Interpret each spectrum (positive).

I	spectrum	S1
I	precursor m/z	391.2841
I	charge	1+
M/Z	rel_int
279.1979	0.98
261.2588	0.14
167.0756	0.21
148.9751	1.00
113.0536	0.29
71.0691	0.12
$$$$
C24H39O4+; most likely C24H38O4 as [M+H]+. No structure assigned. Much of the strong signal is not assigned to this ion. Retention 3009 s.

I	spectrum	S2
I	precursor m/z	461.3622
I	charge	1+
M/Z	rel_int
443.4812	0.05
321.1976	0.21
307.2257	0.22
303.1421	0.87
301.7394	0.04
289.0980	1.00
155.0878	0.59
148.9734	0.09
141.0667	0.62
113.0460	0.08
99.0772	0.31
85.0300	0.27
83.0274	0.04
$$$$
Ion formula probably C29H49O4+. A better scan would help confirm this. Much of the strong signal is not assigned to this ion. Retention 3016 s.

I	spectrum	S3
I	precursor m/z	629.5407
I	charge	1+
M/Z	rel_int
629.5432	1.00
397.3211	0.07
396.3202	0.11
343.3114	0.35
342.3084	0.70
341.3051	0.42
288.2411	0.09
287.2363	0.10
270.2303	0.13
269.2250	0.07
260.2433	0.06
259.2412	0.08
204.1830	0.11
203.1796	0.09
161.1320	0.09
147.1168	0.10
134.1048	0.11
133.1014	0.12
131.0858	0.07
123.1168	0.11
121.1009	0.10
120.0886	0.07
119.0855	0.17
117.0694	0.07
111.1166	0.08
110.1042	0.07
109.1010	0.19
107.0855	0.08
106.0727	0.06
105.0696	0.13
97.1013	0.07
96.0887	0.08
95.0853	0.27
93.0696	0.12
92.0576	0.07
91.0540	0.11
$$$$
Low-mass fragments fit 161.1320 C12H17+, 147.1168 C11H15+, 133.1014 C10H13+, 131.0858 C10H11+, 123.1168 C9H15+, 121.1009 C9H13+, 119.0855 C9H11+, 117.0694 C9H9+, 111.1166 C8H15+, 109.1010 C8H13+, 107.0855 C8H11+, 105.0696 C8H9+, 97.1013 C7H13+, 95.0853 C7H11+, 93.0696 C7H9+, 91.0540 C7H7+. Retention 3016 s.

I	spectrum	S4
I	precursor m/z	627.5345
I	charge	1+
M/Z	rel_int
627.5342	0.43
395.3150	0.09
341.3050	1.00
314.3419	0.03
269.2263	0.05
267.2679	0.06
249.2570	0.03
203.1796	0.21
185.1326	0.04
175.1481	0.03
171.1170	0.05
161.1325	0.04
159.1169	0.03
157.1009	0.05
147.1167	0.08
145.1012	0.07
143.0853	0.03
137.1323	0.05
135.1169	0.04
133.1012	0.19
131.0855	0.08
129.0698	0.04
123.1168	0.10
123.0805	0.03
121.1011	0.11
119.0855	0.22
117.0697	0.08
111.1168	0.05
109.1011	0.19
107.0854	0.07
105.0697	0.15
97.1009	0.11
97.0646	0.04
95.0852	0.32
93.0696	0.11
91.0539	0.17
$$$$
Ion formula probably C41H71O4+. Retention 3040 s.
Fragment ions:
  627.5342: C41H71O4+ (precursor)
  395.3150: C24H43O4+
  341.3050: C21H41O3+
  269.2263: C20H29+
  267.2679: C18H35O+
  203.1796: C15H23+
  171.1170: C13H15+
  157.1009: C12H13+
  147.1167: C11H15+
  145.1012: C11H13+
  137.1323: C10H17+
  135.1169: C10H15+
  133.1012: C10H13+
  131.0855: C10H11+
  129.0698: C10H9+
  123.1168: C9H15+
  121.1011: C9H13+
  119.0855: C9H11+
  117.0697: C9H9+
  111.1168: C8H15+
  109.1011: C8H13+
  107.0854: C8H11+
  105.0697: C8H9+
  97.1009: C7H13+
  95.0852: C7H11+
  93.0696: C7H9+
  91.0539: C7H7+

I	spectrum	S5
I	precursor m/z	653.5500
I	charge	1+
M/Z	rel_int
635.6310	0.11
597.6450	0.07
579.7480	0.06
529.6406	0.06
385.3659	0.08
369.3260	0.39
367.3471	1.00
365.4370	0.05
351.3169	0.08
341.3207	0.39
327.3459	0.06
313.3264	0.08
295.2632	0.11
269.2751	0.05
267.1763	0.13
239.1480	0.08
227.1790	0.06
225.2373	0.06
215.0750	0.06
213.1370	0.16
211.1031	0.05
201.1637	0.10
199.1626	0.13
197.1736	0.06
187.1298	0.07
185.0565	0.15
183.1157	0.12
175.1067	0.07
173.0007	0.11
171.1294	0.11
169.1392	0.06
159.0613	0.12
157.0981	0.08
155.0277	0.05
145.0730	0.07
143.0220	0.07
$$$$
Ion formula C43H73O4+; adduct and structure open. A better scan would help confirm this. Much of the strong signal is not assigned to this ion. Retention 3044 s.

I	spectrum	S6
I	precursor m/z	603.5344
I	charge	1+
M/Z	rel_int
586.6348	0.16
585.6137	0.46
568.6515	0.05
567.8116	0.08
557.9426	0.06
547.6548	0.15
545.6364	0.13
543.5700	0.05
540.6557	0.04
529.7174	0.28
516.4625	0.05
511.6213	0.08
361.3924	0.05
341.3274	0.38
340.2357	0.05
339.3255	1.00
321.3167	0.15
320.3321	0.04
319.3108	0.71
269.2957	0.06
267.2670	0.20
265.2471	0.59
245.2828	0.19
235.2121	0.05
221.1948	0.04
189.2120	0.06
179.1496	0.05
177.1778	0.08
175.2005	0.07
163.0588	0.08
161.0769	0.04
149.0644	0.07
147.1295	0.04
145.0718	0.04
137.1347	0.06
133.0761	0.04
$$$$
Ion formula probably C39H71O4+. Retention 3045 s.

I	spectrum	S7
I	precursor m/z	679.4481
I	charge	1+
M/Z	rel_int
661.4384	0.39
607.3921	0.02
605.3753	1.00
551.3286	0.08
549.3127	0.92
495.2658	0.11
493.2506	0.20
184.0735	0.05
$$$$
Mass differences fit H2O to 661.4384. Tentative formulas, best first: C42H64O5P+ (100% of fragment height); C32H63N4O11+ (100% of fragment height). Top candidate: [M+H]+ of C42H63O5P. Assuming C42H64O5P+: main product ions: 661.4384 C42H62O4P+, 605.3753 C38H54O4P+, 551.3286 C34H48O4P+, 549.3127 C34H46O4P+, 495.2658 C30H40O4P+, 493.2506 C30H38O4P+. Retention 3047 s.

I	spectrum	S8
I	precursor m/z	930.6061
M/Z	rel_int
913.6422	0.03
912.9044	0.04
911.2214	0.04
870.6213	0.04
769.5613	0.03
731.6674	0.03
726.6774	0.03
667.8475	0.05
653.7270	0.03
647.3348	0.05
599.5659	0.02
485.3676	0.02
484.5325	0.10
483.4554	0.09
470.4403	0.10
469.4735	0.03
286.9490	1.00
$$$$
Ion formula probably C49H89NO13P+. A better scan would help confirm this. Retention 3051 s.

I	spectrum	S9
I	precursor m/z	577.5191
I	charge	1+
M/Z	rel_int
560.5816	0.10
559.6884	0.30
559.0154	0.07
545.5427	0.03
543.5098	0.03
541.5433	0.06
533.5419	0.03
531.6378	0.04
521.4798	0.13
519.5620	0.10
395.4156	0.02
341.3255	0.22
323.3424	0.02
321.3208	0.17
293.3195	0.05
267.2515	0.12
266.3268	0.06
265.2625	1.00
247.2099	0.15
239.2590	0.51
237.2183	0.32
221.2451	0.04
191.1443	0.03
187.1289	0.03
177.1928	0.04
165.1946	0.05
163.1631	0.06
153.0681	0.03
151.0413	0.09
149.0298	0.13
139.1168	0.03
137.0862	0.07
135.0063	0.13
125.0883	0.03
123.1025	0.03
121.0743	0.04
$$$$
Ion formula C37H69O4+; adduct and structure open. A better scan would help confirm this. Retention 3052 s.

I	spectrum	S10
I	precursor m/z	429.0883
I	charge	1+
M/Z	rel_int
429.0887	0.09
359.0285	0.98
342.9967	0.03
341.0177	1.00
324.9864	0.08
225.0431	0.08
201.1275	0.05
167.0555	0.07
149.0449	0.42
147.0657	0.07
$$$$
Likely siloxane background ion. Retention 3057 s.

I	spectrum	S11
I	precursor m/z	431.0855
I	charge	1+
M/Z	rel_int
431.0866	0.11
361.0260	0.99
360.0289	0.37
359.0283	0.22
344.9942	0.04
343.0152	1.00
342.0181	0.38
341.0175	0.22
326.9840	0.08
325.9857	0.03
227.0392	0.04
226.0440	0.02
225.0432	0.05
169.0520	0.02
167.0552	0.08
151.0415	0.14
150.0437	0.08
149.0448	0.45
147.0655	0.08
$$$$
Likely metal adduct ion. Retention 3064 s.

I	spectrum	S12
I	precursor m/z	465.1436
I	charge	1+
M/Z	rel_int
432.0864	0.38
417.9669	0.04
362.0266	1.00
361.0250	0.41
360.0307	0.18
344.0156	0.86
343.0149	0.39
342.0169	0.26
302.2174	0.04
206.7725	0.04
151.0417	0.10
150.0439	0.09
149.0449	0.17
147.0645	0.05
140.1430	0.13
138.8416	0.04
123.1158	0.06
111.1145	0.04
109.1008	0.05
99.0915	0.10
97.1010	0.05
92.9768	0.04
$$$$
Low-mass fragments fit 140.1430 C9H18N+, 109.1008 C8H13+, 99.0915 C5H11N2+. Retention 3064 s.

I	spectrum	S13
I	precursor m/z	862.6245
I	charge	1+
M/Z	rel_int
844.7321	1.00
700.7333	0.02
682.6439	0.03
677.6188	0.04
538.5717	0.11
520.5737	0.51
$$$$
Ion formula C46H88NO13+; adduct and structure open. A better scan would help confirm this. Much of the strong signal is not assigned to this ion. Retention 3078 s.

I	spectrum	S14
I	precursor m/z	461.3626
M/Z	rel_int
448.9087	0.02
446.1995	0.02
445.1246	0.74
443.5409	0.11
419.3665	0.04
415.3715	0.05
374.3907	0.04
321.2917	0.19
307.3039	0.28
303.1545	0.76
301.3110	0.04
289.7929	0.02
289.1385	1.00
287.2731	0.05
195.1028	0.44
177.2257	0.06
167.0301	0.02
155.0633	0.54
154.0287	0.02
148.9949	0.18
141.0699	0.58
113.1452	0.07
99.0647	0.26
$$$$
Ion formula probably C29H49O4+. A better scan would help confirm this. Much of the strong signal is not assigned to this ion. Retention 3079 s.

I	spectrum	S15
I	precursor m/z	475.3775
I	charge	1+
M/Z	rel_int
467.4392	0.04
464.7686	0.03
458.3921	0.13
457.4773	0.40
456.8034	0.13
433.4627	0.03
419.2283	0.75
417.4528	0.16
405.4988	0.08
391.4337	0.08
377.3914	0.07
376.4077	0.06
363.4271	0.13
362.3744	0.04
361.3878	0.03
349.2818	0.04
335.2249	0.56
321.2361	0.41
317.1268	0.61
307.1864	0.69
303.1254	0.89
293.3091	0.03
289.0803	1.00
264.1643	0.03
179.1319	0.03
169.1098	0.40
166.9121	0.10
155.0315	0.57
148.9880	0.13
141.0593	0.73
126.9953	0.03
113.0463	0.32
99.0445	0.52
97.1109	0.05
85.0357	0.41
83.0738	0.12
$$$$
Ion formula C30H51O4+; adduct and structure open. A better scan would help confirm this. Much of the strong signal is not assigned to this ion. Retention 3086 s.

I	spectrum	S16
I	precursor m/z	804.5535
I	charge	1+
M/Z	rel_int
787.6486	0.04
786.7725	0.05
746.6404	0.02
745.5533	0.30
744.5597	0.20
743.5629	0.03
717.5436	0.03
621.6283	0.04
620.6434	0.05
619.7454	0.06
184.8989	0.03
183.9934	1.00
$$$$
Ion formula probably C46H79NO8P+. Retention 3089 s.

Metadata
Organism: Homo sapiens
Acquired on: LTQ Orbitrap Velos
Study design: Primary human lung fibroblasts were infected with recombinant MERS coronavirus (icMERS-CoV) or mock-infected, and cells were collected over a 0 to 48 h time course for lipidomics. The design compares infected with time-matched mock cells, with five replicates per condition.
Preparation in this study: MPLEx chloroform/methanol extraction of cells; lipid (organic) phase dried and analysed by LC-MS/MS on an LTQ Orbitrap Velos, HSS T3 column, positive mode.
Treatment: mock infection (no virus)
Method: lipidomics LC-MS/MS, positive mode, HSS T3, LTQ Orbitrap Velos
Time: 0 h
Material: primary lung fibroblasts
Project: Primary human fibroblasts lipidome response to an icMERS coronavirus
